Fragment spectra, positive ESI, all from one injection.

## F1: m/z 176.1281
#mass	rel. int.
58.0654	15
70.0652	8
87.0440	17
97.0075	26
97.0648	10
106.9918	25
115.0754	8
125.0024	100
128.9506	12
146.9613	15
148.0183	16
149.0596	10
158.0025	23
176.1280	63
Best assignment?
Best ion formula, uncertain: C8H18NO3+. It comes off at 0.4 min.

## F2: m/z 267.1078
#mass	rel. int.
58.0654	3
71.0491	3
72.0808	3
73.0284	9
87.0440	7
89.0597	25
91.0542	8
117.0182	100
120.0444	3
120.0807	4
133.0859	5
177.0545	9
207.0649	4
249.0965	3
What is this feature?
Ranked ion formulas (unconfirmed): C10H19O8+ 0.86; C11H15N4O4+ 0.14. The first would be C10H18O8 as [M+H]+. Under C10H19O8+: peaks explained: 177.0545 C10H9O3+, 133.0859 C6H13O3+, 117.0182 C4H5O4+, 91.0542 C7H7+, 89.0597 C4H9O2+, 87.0440 C4H7O2+, 73.0284 C3H5O2+. It comes off at 0.5 min.

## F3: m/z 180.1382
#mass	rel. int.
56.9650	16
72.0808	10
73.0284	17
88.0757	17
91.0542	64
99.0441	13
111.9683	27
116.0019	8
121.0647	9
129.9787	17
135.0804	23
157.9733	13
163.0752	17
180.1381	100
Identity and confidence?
C11H18NO+; most likely C11H18NO as [M]+. No structure assigned. It comes off at 0.6 min.

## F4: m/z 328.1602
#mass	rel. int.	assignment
73.0284	5	C3H5O2+
89.0596	37	C4H9O2+
117.0181	100	C4H5O4+
133.0859	21	C6H13O3+
205.0703	8
207.0309	4
223.0808	3
239.1484	3
249.0970	7	C10H17O7+
264.8722	5
283.1751	4
293.1237	6	C12H21O8+
310.1283	4
311.1335	21	C12H23O9+
Annotation?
[M+NH4]+ of C12H22O9; best candidate, uncertain: O=C(O)C(=O)OCCOCCOCCOCCOCCO. Likely class: Carboxylic acids and derivatives. (p = 0.66). It comes off at 0.6 min.
Possible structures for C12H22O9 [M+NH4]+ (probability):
O=C(O)C(=O)OCCOCCOCCOCCOCCO, p=0.66
not listed, p=0.34

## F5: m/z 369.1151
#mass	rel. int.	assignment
70.0652	1
87.0441	1	C4H7O2+
89.0595	1	C4H9O2+
103.0389	1	C4H7O3+
117.0182	1	C4H5O4+
185.0420	6	C6H10NaO5+
206.0447	8
206.0565	3
207.0632	11	C9H12NaO4+
231.0310	2
238.1166	2
249.0428	1
267.9661	1
369.1152	100	C15H22NaO9+ (precursor)
What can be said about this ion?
C15H22NaO9+; most likely C15H22O9 as [M+Na]+. No structure assigned. (p = 0.85). It comes off at 0.6 min.

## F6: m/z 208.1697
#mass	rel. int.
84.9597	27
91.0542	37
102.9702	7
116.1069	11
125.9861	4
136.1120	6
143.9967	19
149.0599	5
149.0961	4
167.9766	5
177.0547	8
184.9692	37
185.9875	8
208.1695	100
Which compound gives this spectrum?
Best ion formula, uncertain: C13H22NO+. It comes off at 0.8 min.

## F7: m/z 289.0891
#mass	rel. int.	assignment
111.0438	4	C6H7O2+
113.0596	7	C6H9O2+
114.0631	4
123.0440	7	C7H7O2+
127.0388	4	C6H7O3+
135.0440	15	C8H7O2+
139.0389	12	C7H7O3+
151.0388	7	C8H7O3+
163.0385	3	C9H7O3+
171.1012	4	C9H15O3+
231.0838	5	C8H16NaO6+
259.0603	4
271.1183	4
289.0891	100	C10H18NaO8+ (precursor)
Which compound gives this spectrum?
Best ion formula, uncertain: C10H18NaO8+. This ion alone may not settle the call. (p = 0.78). It comes off at 0.9 min.

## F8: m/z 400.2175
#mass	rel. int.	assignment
57.0702	12	C4H9+
73.0285	10	C3H5O2+
89.0596	49	C4H9O2+
101.0964	8	C6H13O+
117.0182	100	C4H5O4+
133.0858	40	C6H13O3+
140.0684	32
177.1124	9	C8H17O4+
199.0723	11
249.0965	23
327.1381	10
328.1414	60
337.1475	9
355.1599	58	C14H27O10+
Identity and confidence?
C16H34NO10+; most likely C16H30O10 as [M+NH4]+. No structure assigned. (p = 0.74). It comes off at 1.1 min.
Possible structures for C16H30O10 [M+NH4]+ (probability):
CCOCCOCCOCCOC(=O)C(=O)OCCOCCOCCO (in silico), p=0.09
CCOC(=O)C(=O)OCCOCCOCCOCCOCCOCCO (in silico), p=0.04
CCOCCOCCOCCOCCOCCOCCOC(=O)C(=O)O (in silico), p=0.04
not listed, p=0.83

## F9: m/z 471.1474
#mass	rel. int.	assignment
73.9563	1
123.0442	9	C7H7O2+
124.0475	1
139.0389	15	C7H7O3+
140.0428	1
140.0679	1
147.0434	1	C9H7O2+
165.0547	3	C9H9O3+
193.1009	1	C15H13+
291.0860	15
292.0890	3
317.0833	1	C11H18NaO9+
339.1042	1	C14H20NaO8+
471.1473	100	C19H28NaO12+ (precursor)
What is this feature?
Best ion formula, uncertain: C19H28NaO12+. (p = 0.62). It comes off at 1.1 min.

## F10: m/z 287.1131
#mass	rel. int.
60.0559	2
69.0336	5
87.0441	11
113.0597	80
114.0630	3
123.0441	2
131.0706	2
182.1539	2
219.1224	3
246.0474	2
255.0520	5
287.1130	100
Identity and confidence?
Ranked ion formulas (unconfirmed): C13H19O7+ 0.20. By mass alone: 113.0597 C6H9O2+, 87.0441 C4H7O2+, 69.0336 C4H5O+. It comes off at 1.1 min.

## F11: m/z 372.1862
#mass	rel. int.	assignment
73.0285	6	C3H5O2+
89.0597	40	C4H9O2+
117.0182	100	C4H5O4+
133.0858	29	C6H13O3+
173.0924	4
177.1120	8	C8H17O4+
205.0709	7
249.0975	11
337.1509	5
355.1594	21	C14H27O10+
Annotation?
C14H30NO10+; most likely C14H26O10 as [M+NH4]+. No structure assigned. (p = 0.89). It comes off at 1.1 min.
Possible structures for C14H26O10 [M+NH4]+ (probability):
O=C(O)C(=O)OCCOCCOCCOCCOCCOCCO (in silico), p=0.22
not listed, p=0.78

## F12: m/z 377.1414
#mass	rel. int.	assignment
181.0858	32	C10H13O3+
199.0964	20	C10H15O4+
305.1568	75	C12H26NaO7+
306.1604	6
333.1516	100	C13H26NaO8+
334.1548	8
377.1409	25	C14H26NaO10+ (precursor)
What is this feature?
C14H26NaO10+; most likely C14H26O10 as [M+Na]+. No structure assigned. This ion alone may not settle the call. (p = 0.81). It comes off at 1.2 min.

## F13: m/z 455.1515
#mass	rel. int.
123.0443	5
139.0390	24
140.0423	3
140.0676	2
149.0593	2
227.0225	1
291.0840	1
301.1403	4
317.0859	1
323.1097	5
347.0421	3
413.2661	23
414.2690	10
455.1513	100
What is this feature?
Losses from the precursor: C5H8O4 to 323.1097. By mass alone: 139.0390 C7H7O3+, 123.0443 C7H7O2+. It comes off at 1.6 min.

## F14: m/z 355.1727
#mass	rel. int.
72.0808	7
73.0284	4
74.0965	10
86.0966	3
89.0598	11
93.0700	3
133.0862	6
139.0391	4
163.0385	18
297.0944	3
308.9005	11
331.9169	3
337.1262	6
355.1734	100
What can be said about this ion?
By mass alone: 139.0391 C7H7O3+, 133.0862 C6H13O3+, 93.0700 C7H9+, 89.0598 C4H9O2+, 86.0966 C5H12N+, 74.0965 C4H12N+, 73.0284 C3H5O2+, 72.0808 C4H10N+. Often a marker: 133.0862 (polyethylene glycol unit), 89.0598 (polyethylene glycol unit), 86.0966 (leucine or isoleucine immonium); isomers are possible. It comes off at 1.6 min.

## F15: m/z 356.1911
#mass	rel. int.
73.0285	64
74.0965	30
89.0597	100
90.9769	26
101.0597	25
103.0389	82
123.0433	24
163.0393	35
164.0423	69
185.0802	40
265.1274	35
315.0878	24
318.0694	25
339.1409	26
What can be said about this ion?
Losses from the precursor: C3H9NO2 to 265.1274. By mass alone: 103.0389 C4H7O3+, 101.0597 C5H9O2+, 89.0597 C4H9O2+, 74.0965 C4H12N+, 73.0285 C3H5O2+. Often a marker: 89.0597 (polyethylene glycol unit); isomers are possible. It comes off at 1.9 min.

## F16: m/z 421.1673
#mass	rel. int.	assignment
85.0285	3
91.0543	9	C7H7+
97.0285	4
127.0382	2
331.1724	2
333.1880	2
349.1830	68	C14H30NaO8+
350.1862	7
377.1779	100	C15H30NaO9+
378.1810	10
421.1681	20	C16H30NaO11+ (precursor)
Annotation?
C16H30NaO11+; most likely C16H30O11 as [M+Na]+. No structure assigned. (p = 0.77). It comes off at 2.1 min.
Possible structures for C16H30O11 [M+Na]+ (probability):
O=C(O)C(=O)OCCOCCOCCOCCOCCOCCOCCO (in silico), p=0.20
not listed, p=0.80

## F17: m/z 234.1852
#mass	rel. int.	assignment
58.0653	1
84.0808	2	C5H10N+
91.0542	43	C7H7+
92.0575	2
99.0441	2
99.0804	41	C6H11O+
111.0804	2
136.1120	6	C9H14N+
139.0753	5
142.1227	15	C8H16NO+
157.0857	1
193.9305	2
211.9415	2
234.1851	100	C15H24NO+ (precursor)
What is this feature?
C15H24NO+; most likely C15H24NO as [M]+. No structure assigned. Likely class: Benzene and substituted derivatives. (p = 0.83). It comes off at 2.2 min.
Possible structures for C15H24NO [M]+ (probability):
CC(=O)CCCC[N+](C)(C)Cc1ccccc1 (in silico), p=0.16
not listed, p=0.84

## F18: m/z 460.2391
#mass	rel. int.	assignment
73.0284	5	C3H5O2+
86.0963	3
87.0440	3
89.0597	43	C4H9O2+
117.0182	100	C4H5O4+
118.0216	3
127.0389	3
133.0859	28	C6H13O3+
177.1120	9	C8H17O4+
205.0706	9	C8H13O6+
249.0966	11	C10H17O7+
293.1231	3
297.1438	3
443.2117	17	C18H35O12+
Annotation?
[M+NH4]+ of C18H34O12; best candidate, uncertain: bis[2-[2-[2-(2-hydroxyethoxy)ethoxy]ethoxy]ethyl], O=C(OCCOCCOCCOCCO)C(=O)OCCOCCOCCOCCO. Likely class: Carboxylic acids and derivatives. (p = 0.52). It comes off at 2.5 min.
Possible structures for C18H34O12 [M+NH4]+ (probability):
bis[2-[2-[2-(2-hydroxyethoxy)ethoxy]ethoxy]ethyl], O=C(OCCOCCOCCOCCO)C(=O)OCCOCCOCCOCCO, p=0.52
O=C(O)C(=O)OCCOCCOCCOCCOCCOCCOCCOCCO (in silico), p=0.03
not listed, p=0.45

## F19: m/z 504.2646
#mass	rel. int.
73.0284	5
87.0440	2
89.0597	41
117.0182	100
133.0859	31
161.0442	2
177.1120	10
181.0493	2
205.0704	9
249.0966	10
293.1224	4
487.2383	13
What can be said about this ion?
Ranked ion formulas (unconfirmed): C20H42NO13+ 0.83. The first would be C20H38O13 as [M+NH4]+. Under C20H42NO13+: peaks explained: 487.2383 C20H39O13+, 249.0966 C10H17O7+, 205.0704 C8H13O6+, 177.1120 C8H17O4+, 133.0859 C6H13O3+, 117.0182 C4H5O4+, 89.0597 C4H9O2+, 73.0284 C3H5O2+. Losses from the precursor: NH3 to 487.2383. It comes off at 2.7 min.

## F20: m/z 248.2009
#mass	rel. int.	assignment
58.0654	4	C3H8N+
91.0542	34	C7H7+
92.0575	1
95.0855	1
113.0960	4	C7H13O+
131.0856	1
156.1382	22	C9H18NO+
157.1418	1
173.0961	1
189.0911	1
191.1066	1
207.0997	1
231.1385	1
248.2007	100	C16H26NO+ (precursor)
What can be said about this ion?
C16H26NO+; most likely C16H26NO as [M]+. No structure assigned. Likely class: Benzene and substituted derivatives. (p = 0.84). It comes off at 2.8 min.
Possible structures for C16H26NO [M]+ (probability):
CC(=O)CCCCC[N+](C)(C)Cc1ccccc1 (in silico), p=0.23
not listed, p=0.77

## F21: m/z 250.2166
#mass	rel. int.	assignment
58.0654	6	C3H8N+
85.0648	2	C5H9O+
91.0542	33	C7H7+
92.0575	2
95.0855	2	C7H11+
99.0441	1
109.0647	1
119.0855	2	C9H11+
123.0803	1
158.1538	16	C9H20NO+
191.1063	1
215.1276	1
233.1168	1
250.2163	100	C16H28NO+ (precursor)
Identity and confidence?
C16H28NO+; most likely C16H27NO as [M+H]+. No structure assigned. Likely class: Benzene and substituted derivatives. (p = 0.86). It comes off at 3.0 min.

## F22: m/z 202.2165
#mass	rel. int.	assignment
58.0654	6	C3H8N+
83.0856	3	C6H11+
137.9870	2
143.0856	3
149.0961	3
150.0616	4
157.1010	2
159.0671	2
167.1067	6
171.0803	6
175.0752	5
184.2060	23	C12H26N+
185.1171	2
202.2165	100	C12H28NO+ (precursor)
Annotation?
C12H28NO+; most likely C12H27NO as [M+H]+. No structure assigned. (p = 0.70). It comes off at 3.1 min.
Possible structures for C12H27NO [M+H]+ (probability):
1-(dimethylamino)decan-5-ol, CCCCCC(O)CCCCN(C)C, p=0.08
1-aminododecan-2-ol, CCCCCCCCCCC(O)CN, p=0.06
not listed, p=0.86

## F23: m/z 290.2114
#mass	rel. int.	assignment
58.0654	5	C3H8N+
91.0541	33	C7H7+
92.0575	1
123.0439	2	C7H7O2+
139.0390	3
155.1064	1
198.1488	30	C11H20NO2+
199.1521	2
290.2112	100	C18H28NO2+ (precursor)
Annotation?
C18H28NO2+; most likely C18H28NO2 as [M]+. No structure assigned. (p = 0.85). It comes off at 3.1 min.

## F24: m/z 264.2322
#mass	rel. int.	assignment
58.0654	7	C3H8N+
91.0542	31	C7H7+
92.0575	1
99.0440	2
125.0961	1
126.0994	1
172.1694	18	C10H22NO+
173.1729	1
190.1154	2
207.1011	1
228.1310	2
246.1416	2
247.1317	1
264.2320	100	C17H30NO+ (precursor)
What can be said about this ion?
C17H30NO+; most likely C17H30NO as [M]+. No structure assigned. Likely class: Benzene and substituted derivatives. (p = 0.79). It comes off at 3.4 min.
Possible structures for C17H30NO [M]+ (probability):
C[N+](C)(CCCCCCCCO)Cc1ccccc1 (in silico), p=0.14
not listed, p=0.86

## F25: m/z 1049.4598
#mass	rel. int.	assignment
121.0648	4
131.0489	4
133.0647	25	C9H9O+
137.0597	100	C8H9O2+
138.0630	3
151.0752	9	C9H11O2+
163.0752	54	C10H11O2+
189.0908	5	C12H13O2+
203.1064	8	C13H15O2+
263.1060	4
295.1327	31	C19H19O3+
327.1588	67	C20H23O4+
328.1624	7
345.1693	16	C20H25O5+
What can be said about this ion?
Best ion formula, uncertain: C52H73O22+. (p = 0.89). It comes off at 3.4 min.
Possible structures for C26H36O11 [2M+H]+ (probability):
Secoisolariciresinol monoglucoside, COc1cc(CC(CO)C(COC2OC(CO)C(O)C(O)C2O)Cc2ccc(O)c(OC)c2)ccc1O, p=0.30
COc1cc(CC(CO)C(CO)Cc2ccc(OC3OC(CO)C(O)C(O)C3O)c(OC)c2)ccc1O, p=0.03
not listed, p=0.67

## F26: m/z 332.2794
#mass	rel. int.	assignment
57.0702	1	C4H9+
69.0699	1	C5H9+
81.0698	1	C6H9+
83.0855	5	C6H11+
95.0853	1	C7H11+
97.1011	1	C7H13+
99.0439	1	C5H7O2+
100.0756	1	C5H10NO+
137.0595	2	C8H9O2+
149.0596	3
167.0702	2
213.1482	1
301.1068	1
332.2792	100	C18H38NO4+ (precursor)
Identity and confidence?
Best ion formula, uncertain: C18H38NO4+. (p = 0.70). It comes off at 3.6 min.

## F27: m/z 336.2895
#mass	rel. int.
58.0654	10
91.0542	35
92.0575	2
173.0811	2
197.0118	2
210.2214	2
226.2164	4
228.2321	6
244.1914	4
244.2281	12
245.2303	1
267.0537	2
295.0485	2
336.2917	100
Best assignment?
By mass alone: 91.0542 C7H7+, 58.0654 C3H8N+. Often a marker: 91.0542 (benzyl or tropylium); isomers are possible. It comes off at 3.6 min.

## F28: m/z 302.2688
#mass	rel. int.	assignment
55.0546	6	C4H7+
58.0654	5	C3H8N+
69.0699	25	C5H9+
83.0855	15	C6H11+
97.1011	5	C7H13+
101.0597	6	C5H9O2+
127.1116	8	C8H15O+
128.1150	6
137.0596	9
146.1174	27	C7H16NO2+
156.1745	9	C10H22N+
174.1851	19	C10H24NO+
212.2372	6	C14H30N+
302.2688	100	C17H36NO3+ (precursor)
What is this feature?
Best ion formula, uncertain: C17H36NO3+. (p = 0.84). It comes off at 3.8 min.

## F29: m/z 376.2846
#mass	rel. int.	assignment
58.0654	11	C3H8N+
71.0492	6	C4H7O+
91.0542	24	C7H7+
97.0647	7	C6H9O+
99.0440	6	C5H7O2+
125.0960	8	C8H13O+
127.0752	6	C7H11O2+
151.0388	10	C8H7O3+
178.0624	7	C10H10O3+•
220.0603	6
223.1690	11	C14H23O2+
268.2271	6	C16H30NO2+
284.2216	6	C16H30NO3+
376.2827	100	C23H38NO3+ (precursor)
Best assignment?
Best ion formula, uncertain: C23H38NO3+. (p = 0.82). It comes off at 3.9 min.

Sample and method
Source given for the study: built environment
Instrument: Q Exactive
Sample metadata: material: metal surface swab; extract: 50% ethanol; setting: research building; method: C18 positive ESI Q Exactive Plus; surface location: garbage_can
Title: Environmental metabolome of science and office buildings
